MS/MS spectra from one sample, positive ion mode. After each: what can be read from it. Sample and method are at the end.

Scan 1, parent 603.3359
79.055 5 C6H7+
81.070 4 C6H9+
83.086 11 C6H11+
89.060 3
93.070 4
97.102 42 C7H13+
98.105 4
107.086 12 C8H11+
109.101 3
125.096 64 C8H13O+
126.099 6
135.080 7 C9H11O+
143.107 4 C8H15O2+
153.091 24 C9H13O2+
154.094 3
171.101 19 C9H15O3+
172.104 2
185.153 3
189.112 64 C9H17O4+
190.115 7
227.127 100 C12H19O4+
228.131 15
245.138 13 C12H21O5+
305.174 4
379.211 11 C21H31O6+
380.215 3
397.222 45 C21H33O7+
398.225 13
415.232 47 C21H35O8+
416.235 14
549.305 8 C30H45O9+
550.308 4
567.316 13 C30H47O10+
568.319 5
585.326 10 C30H49O11+
586.329 5
Annotation?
Ion formula probably C30H51O12+. Observed at 4.9 min.

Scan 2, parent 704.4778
81.070 1
87.045 2
89.060 16 C4H9O2+
133.086 11
177.112 3
185.153 100 C11H21O2+
186.157 13
229.180 2
Best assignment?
[M+NH4]+ of C33H66O14; best candidate, uncertain: CCCCCCCCC(=O)OCCOCCOCCOCCOCCOCCOCCOCCOCCOCCOCCOCCO. Class: Fatty Acyls. Observed at 4.9 min.
Chance of each structure for C33H66O14 [M+NH4]+: CCCCCCCCC(=O)OCCOCCOCCOCCOCCOCCOCCOCCOCCOCCOCCOCCO 0.68; something else 0.32

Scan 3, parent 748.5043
81.070 1
87.045 2
89.060 17 C4H9O2+
133.086 12
177.112 3
185.153 100 C11H21O2+
186.157 13
229.180 2
317.232 1
Identity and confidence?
[M+NH4]+ of C35H70O15; best candidate, uncertain: CCCCCCCCC(=O)OCCOCCOCCOCCOCCOCCOCCOCCOCCOCCOCCOCCOCCO. Class: Fatty Acyls. Observed at 4.9 min.
Chance of each structure for C35H70O15 [M+NH4]+: CCCCCCCCC(=O)OCCOCCOCCOCCOCCOCCOCCOCCOCCOCCOCCOCCOCCO 0.64; something else 0.36

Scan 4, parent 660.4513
81.070 1
87.044 1
89.060 15 C4H9O2+ (piece *CCOCCO)
133.086 9
177.112 3
185.153 100 C11H21O2+ (piece *CCOC(=O)CCCCCCCC)
186.157 14
229.179 2
Identity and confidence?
Likely CCCCCCCCC(=O)OCCOCCOCCOCCOCCOCCOCCOCCOCCOCCOCCO (C31H62O13, [M+NH4]+). Class: Fatty Acyls. Observed at 4.9 min.
Chance of each structure for C31H62O13 [M+NH4]+: CCCCCCCCC(=O)OCCOCCOCCOCCOCCOCCOCCOCCOCCOCCOCCO 0.72; something else 0.28

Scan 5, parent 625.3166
79.055 2
81.070 3 C6H9+
83.086 3 C6H11+
87.045 4 C4H7O2+
89.060 12 C4H9O2+
93.071 2
95.087 2
97.101 7 C7H13+
107.086 4 C8H11+
109.065 1 C7H9O+
109.102 2 C8H13+
111.081 1 C7H11O+
119.087 1
121.103 2
123.082 2
125.000 3
125.096 10 C8H13O+
133.086 7
133.103 1
135.081 2 C9H11O+
143.107 1 C8H15O2+
149.098 1
153.093 2
171.102 2 C9H15O3+
177.112 2
185.154 3 C11H21O2+
189.112 8 C9H17O4+
211.094 25 C9H16NaO4+
212.097 3
227.127 15 C12H19O4+
228.135 2
437.214 30 C21H34NaO8+
438.216 7
447.355 1
547.382 5
625.317 100 C30H50NaO12+ precursor
Which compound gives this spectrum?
Ion formula probably C30H50NaO12+. Observed at 4.9 min.

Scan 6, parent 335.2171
79.055 1 C6H7+
81.070 3 C6H9+
83.087 1
89.061 1
91.056 1
93.070 2 C7H9+
95.086 4 C7H11+
97.103 1
99.082 1
105.070 1 C8H9+
107.086 2 C8H11+
109.101 2 C8H13+
119.086 1 C9H11+
121.101 3 C9H13+
123.082 1
123.117 1 C9H15+
131.085 1 C10H11+
133.101 2
135.117 2 C10H15+
145.101 1 C11H13+
147.117 2 C11H15+
159.117 1 C12H15+
163.114 1
173.132 1 C13H17+
185.153 21 C11H21O2+
186.157 3
195.102 2 C11H15O3+
271.210 1
276.236 1
277.220 1
289.216 1
294.242 3
301.215 3
317.209 1 C18H30NaO3+
319.232 3
335.219 100 C18H32NaO4+ precursor
What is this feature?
Ion formula probably C18H32NaO4+. A better scan would help confirm this. Observed at 4.9 min.

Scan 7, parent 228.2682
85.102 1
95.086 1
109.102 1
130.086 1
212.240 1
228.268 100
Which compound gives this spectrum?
The ion is C15H34N+. Observed at 5.0 min.

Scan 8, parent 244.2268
81.070 11 C6H9+
83.086 11 C6H11+
85.065 2
85.102 22 C6H13+
93.070 2
95.086 32 C7H11+
96.089 2
97.102 9 C7H13+
107.085 2
109.101 23 C8H13+
110.105 2
123.117 4 C9H15+
125.096 5 C8H13O+
140.143 1
165.164 2
183.174 13 C12H23O+
184.177 2
189.112 4
226.183 4
226.216 25 C14H28NO+
227.200 85 C14H27O2+
228.204 16
244.227 100 C14H30NO2+ precursor
What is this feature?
[M+H]+ of C14H29NO2; a weak lead is N-lauroylethanolamine, CCCCCCCCCCCC(=O)NCCO or something close to it. Class: Organonitrogen compounds. Observed at 5.0 min.
Chance of each structure for C14H29NO2 [M+H]+: N-lauroylethanolamine, CCCCCCCCCCCC(=O)NCCO 0.52; N-(3-hydroxypropyl)undecanamide, CCCCCCCCCCC(=O)NCCCO 0.11; 2-aminoethyl dodecanoate, CCCCCCCCCCCC(=O)OCCN 0.05; something else 0.32

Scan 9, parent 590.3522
81.070 9 C6H9+
83.086 20 C6H11+
85.102 13 C6H13+
87.045 8 C4H7O2+
89.060 44 C4H9O2+
93.070 7 C7H9+
95.086 25 C7H11+
97.102 37 C7H13+
107.086 12 C8H11+
109.101 13 C8H13+
111.081 8 C7H11O+
125.000 40
125.096 59 C8H13O+
133.086 25
137.060 9 C8H9O2+
153.091 10 C9H13O2+
169.026 16
171.101 15 C9H15O3+
175.097 12 C8H15O4+
177.112 9
189.112 61 C9H17O4+
213.112 21 C11H17O4+
227.127 100 C12H19O4+
228.131 14
245.138 14 C12H21O5+
367.211 12 C20H31O6+
383.204 9
385.221 42 C20H33O7+
386.225 10
397.222 16 C21H33O7+
399.237 12 C21H35O7+
401.212 8
415.233 16 C21H35O8+
537.304 12 C29H45O9+
555.315 24 C29H47O10+
556.319 10
Annotation?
Ion formula probably C29H52NO11+. Observed at 5.0 min.

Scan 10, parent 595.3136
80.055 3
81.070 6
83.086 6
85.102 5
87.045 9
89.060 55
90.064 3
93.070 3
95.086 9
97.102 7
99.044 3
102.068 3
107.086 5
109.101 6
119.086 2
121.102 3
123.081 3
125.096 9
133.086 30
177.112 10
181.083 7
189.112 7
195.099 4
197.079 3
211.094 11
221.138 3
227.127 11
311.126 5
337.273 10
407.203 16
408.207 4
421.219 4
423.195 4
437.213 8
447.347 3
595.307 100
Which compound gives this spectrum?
Fragments with one fitting formula: 125.096 C8H13O+, 123.081 C8H11O+, 121.102 C9H13+, 109.101 C8H13+, 107.086 C8H11+, 99.044 C5H7O2+, 97.102 C7H13+, 95.086 C7H11+, 93.070 C7H9+, 89.060 C4H9O2+, 87.045 C4H7O2+, 85.102 C6H13+, 83.086 C6H11+, 81.070 C6H9+. Observed at 5.0 min.

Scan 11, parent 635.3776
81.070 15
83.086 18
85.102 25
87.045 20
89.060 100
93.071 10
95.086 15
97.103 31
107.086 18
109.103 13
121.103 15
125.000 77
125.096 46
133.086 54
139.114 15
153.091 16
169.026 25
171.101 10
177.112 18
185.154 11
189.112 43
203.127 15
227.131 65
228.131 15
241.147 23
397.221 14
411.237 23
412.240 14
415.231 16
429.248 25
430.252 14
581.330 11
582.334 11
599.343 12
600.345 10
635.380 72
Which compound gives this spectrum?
Fragments with one fitting formula: 125.096 C8H13O+, 107.086 C8H11+, 95.086 C7H11+, 89.060 C4H9O2+, 85.102 C6H13+, 83.086 C6H11+, 81.070 C6H9+. Observed at 5.0 min.

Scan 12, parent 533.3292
80.056 1
81.070 1 C6H9+
83.086 1 C6H11+
85.102 2 C6H13+
87.045 2 C4H7O2+
89.060 13 C4H9O2+
93.071 1
95.050 1
95.086 2 C7H11+
97.066 1
97.103 1
99.044 1 C5H7O2+
105.071 1
107.086 1 C8H11+
109.065 1 C7H9O+
109.101 1 C8H13+
111.082 1
117.091 1 C6H13O2+
119.086 1 C9H11+
121.102 1
123.081 1 C8H11O+
125.000 1
125.096 1 C8H13O+
133.086 6
135.118 1
177.112 2
185.153 2 C11H21O2+
188.106 1
189.114 1
227.127 1 C12H19O4+
245.142 1
275.127 1 C16H19O4+
333.194 1
375.198 2 C16H32NaO8+
447.349 1
533.328 100 C25H50NaO10+ precursor
What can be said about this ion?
Ion formula probably C25H50NaO10+. Another ion of the same compound would help confirm this. Observed at 5.0 min.

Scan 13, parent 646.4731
81.070 4
83.050 2
83.086 5 C6H11+
85.102 16 C6H13+
87.045 15 C4H7O2+
89.060 100 C4H9O2+
90.063 5
93.070 3
95.086 6 C7H11+
97.102 6 C7H13+
101.060 3
107.086 5 C8H11+
109.102 5 C8H13+
117.091 6 C6H13O2+
121.101 3
125.096 8 C8H13O+
127.148 4
131.070 4 C6H11O3+
133.086 63
134.089 5
153.091 3
171.138 7 C10H19O2+
175.096 4
177.112 21
185.153 4
189.112 7 C9H17O4+
215.200 3
221.138 4 C10H21O5+
227.127 12 C12H19O4+
228.131 3
259.226 3
283.176 3
311.294 3
447.346 3
503.306 5 C22H47O12+
629.452 3
Identity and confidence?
[M+NH4]+ of C31H64O12; a weak lead is CCCCCCCCCOCCOCCOCCOCCOCCOCCOCCOCCOCCOCCOCCO or something close to it. Observed at 5.0 min.
Chance of each structure for C31H64O12 [M+NH4]+: CCCCCCCCCOCCOCCOCCOCCOCCOCCOCCOCCOCCOCCOCCO 0.36; something else 0.64

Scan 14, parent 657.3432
81.070 20 C6H9+
83.086 22 C6H11+
87.045 22 C4H7O2+
89.060 100 C4H9O2+
93.070 16 C7H9+
95.086 17 C7H11+
97.102 43 C7H13+
107.086 25 C8H11+
109.103 17
119.086 11 C9H11+
121.101 12 C9H13+
125.096 67 C8H13O+
133.086 53
133.101 17
135.081 13 C9H11O+
153.093 16
161.096 12 C11H13O+
171.104 13
177.112 22
185.156 19
189.094 9
189.112 58 C9H17O4+
199.172 14
225.112 10 C12H17O4+
227.127 93 C12H19O4+
228.131 14
245.142 10
397.223 28 C21H33O7+
415.241 20
447.346 10 C28H47O4+
451.232 11 C24H35O8+
469.243 33 C24H37O9+
470.245 10
577.392 59
578.394 21
639.340 18 C33H51O12+
Which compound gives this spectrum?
Ion C33H53O13+, likely [M+H]+ of C33H52O13; structure open. A better scan would help confirm this. Observed at 5.0 min.

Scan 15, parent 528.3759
81.070 1
85.102 2
87.044 2
89.060 20 C4H9O2+
95.086 1
107.086 1
125.096 1
133.086 12
177.112 4
185.153 100 C11H21O2+
186.157 14
221.138 1
447.347 1
511.348 1
Which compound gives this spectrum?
[M+NH4]+ of C25H50O10; best candidate, uncertain: CCCCCCCCC(=O)OCCOCCOCCOCCOCCOCCOCCOCCO. Class: Fatty Acyls. Observed at 5.0 min.
Chance of each structure for C25H50O10 [M+NH4]+: CCCCCCCCC(=O)OCCOCCOCCOCCOCCOCCOCCOCCO 0.62; something else 0.38

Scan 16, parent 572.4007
81.070 2
83.086 4 C6H11+
85.102 1
87.045 2
89.060 20 C4H9O2+ (piece *CCOCCO)
93.070 1
95.086 4 C7H11+
97.102 6 C7H13+
107.086 3
109.101 4
111.081 2
125.096 9 C8H13O+
133.086 13
135.081 1
153.091 1
157.086 1
171.102 2
173.118 1
175.096 4
177.112 4
185.153 100 C11H21O2+ (piece *CCOC(=O)CCCCCCCC)
186.157 14
189.112 9 C9H17O4+
213.112 5 C11H17O4+
227.127 13 C12H19O4+
228.131 1
245.138 2
367.211 2
383.205 2
385.222 6
397.221 2
399.237 2
401.217 2
415.232 2
537.303 2
555.310 3
Annotation?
Likely CCCCCCCCC(=O)OCCOCCOCCOCCOCCOCCOCCOCCOCCO (C27H54O11, [M+NH4]+). Observed at 5.0 min.
Chance of each structure for C27H54O11 [M+NH4]+: CCCCCCCCC(=O)OCCOCCOCCOCCOCCOCCOCCOCCOCCO 0.73; something else 0.27

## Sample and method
Listed for the study as a whole: Homo sapiens, environmental samples
MS platform: Orbitrap (Q-Exactive)
Study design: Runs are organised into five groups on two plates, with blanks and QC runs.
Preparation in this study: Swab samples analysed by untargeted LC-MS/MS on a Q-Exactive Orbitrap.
Material: swab
